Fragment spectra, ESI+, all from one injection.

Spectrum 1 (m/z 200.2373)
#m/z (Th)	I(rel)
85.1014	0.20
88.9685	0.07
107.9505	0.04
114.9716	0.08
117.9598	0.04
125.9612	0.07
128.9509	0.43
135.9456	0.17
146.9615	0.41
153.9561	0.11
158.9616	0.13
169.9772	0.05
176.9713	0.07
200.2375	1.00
Best ion formula, uncertain: C13H30N+. This spectrum alone may not be enough to confirm it. Some main peaks are unassigned, so the spectrum may be mixed. tR 9.4 min.

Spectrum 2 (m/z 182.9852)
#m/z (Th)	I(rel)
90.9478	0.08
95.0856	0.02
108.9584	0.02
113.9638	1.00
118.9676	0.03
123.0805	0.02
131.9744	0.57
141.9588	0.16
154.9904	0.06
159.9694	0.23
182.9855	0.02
Likely inorganic or metal-containing ion. Confidence 0.80. tR 9.4 min.

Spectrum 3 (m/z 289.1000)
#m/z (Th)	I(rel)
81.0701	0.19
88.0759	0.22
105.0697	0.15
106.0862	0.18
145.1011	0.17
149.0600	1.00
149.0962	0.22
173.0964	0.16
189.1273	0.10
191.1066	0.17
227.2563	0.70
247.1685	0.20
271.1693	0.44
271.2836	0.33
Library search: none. No confident formula. By mass alone: 149.0962 C10H13O+, 145.1011 C11H13+, 106.0862 C4H12NO2+, 105.0697 C8H9+, 88.0759 C4H10NO+, 81.0701 C6H9+. tR 9.4 min.

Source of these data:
Species: Pseudo-nitzschia delicatissima
Mass spectrometer: Q-Exactive
Preparation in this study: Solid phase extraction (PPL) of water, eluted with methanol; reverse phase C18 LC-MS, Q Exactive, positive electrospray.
Extract: filtered (DOM)
Material: culture dissolved organic matter
Project: Pseudonitzschia Metabolomes
MassIVE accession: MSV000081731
